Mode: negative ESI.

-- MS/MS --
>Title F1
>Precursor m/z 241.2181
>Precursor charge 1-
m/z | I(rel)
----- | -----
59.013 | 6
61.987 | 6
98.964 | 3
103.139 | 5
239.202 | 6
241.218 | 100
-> Tentative composition C15H29O2-. Retention time: 5.7 min. Collision energy 24.

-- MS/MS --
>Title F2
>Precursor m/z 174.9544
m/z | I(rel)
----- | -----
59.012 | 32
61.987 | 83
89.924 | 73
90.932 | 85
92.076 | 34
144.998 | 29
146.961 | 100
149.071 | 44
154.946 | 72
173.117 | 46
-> Likely inorganic or metal-containing ion. Retention time: 5.5 min. Collision energy 24.

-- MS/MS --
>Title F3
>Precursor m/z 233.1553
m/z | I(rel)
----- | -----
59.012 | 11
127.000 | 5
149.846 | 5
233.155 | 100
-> Tentative composition C15H21O2-. Retention time: 5.9 min. Collision energy 24.

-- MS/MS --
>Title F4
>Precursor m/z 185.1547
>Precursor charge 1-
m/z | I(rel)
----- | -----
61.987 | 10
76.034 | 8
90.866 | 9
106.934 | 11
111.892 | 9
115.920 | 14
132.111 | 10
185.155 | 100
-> Tentative composition C11H21O2-. Retention time: 5.9 min. Collision energy 24.

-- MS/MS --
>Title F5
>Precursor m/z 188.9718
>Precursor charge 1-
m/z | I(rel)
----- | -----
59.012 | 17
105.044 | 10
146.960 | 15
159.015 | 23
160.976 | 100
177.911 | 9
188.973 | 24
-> Mass differences fit CO to 160.976, C2H2O to 146.960. Retention time: 6.0 min. Collision energy 24.

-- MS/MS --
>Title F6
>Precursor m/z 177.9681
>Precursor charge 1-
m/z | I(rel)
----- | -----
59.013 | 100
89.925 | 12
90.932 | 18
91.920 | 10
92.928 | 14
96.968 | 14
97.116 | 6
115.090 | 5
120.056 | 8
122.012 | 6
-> Likely inorganic or metal-containing ion. Retention time: 5.6 min. Collision energy 24.

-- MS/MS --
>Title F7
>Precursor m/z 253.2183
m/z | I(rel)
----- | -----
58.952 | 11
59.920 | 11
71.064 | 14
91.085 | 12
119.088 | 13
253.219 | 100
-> Tentative composition C16H29O2-. A better scan would help confirm this. Retention time: 5.6 min. Collision energy 24.

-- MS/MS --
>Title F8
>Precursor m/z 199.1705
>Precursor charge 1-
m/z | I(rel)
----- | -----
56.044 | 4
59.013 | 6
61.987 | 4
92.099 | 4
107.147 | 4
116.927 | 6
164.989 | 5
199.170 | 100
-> Tentative composition C12H23O2-. Retention time: 5.9 min. Collision energy 24.

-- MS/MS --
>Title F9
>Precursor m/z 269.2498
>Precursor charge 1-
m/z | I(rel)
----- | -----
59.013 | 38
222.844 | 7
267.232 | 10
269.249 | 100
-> Tentative composition C17H33O2-. The spectrum may be mixed. Retention time: 5.5 min. Collision energy 24.

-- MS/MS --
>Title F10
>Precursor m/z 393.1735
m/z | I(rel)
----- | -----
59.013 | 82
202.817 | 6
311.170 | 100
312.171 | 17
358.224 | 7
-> Ranked ion formulas (unconfirmed): C21H29O5S-, score 0.57; C21H26FO6-, score 0.16. If right, neutral C21H30O5S, [M-H]-. Retention time: 5.6 min. Collision energy 24.

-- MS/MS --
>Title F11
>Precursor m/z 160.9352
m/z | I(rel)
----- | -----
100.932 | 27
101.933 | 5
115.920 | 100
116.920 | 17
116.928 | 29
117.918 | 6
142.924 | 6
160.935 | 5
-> Likely inorganic or metal-containing ion. The spectrum may be mixed. Retention time: 5.5 min. Collision energy 24.

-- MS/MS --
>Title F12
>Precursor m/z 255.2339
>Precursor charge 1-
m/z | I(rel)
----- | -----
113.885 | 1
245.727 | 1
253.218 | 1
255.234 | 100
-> Tentative composition C16H31O2-. Retention time: 6.0 min. Collision energy 24.

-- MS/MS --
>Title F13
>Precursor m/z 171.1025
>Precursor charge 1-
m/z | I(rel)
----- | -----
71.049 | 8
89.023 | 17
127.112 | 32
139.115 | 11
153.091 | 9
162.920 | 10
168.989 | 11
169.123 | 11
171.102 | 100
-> Mass differences fit CO2 to 127.112. Fragments: 127.112 C8H15O-, 89.023 C3H5O3-. Tentative composition C9H15O3-. The spectrum may be mixed. Retention time: 5.7 min. Collision energy 24.

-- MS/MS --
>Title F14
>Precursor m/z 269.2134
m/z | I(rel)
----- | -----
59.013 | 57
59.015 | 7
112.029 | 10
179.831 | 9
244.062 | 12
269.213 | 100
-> Tentative composition C16H29O3-. A better scan would help confirm this. The spectrum may be mixed. Retention time: 5.6 min. Collision energy 24.

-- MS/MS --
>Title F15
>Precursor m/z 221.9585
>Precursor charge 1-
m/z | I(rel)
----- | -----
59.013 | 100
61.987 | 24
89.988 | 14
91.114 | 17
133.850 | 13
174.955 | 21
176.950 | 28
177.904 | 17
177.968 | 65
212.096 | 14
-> Likely inorganic or metal-containing ion. Retention time: 6.0 min. Collision energy 24.

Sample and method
Organism or sample type: Homo sapiens
Mass spectrometer: Thermo Q Exactive Orbitrap
Run details: material: cultured cells; strain: K562; genotype: IFITM3 overexpression; group: K562 Oe-IFITM3; chromatography: Reversed phase; ACQUITY UPLC HSS T3 (150 x 2.1mm,1.8um)
Data set: IFN-inducible phospholipid levels govern endosomal antiviral immunity
Accession: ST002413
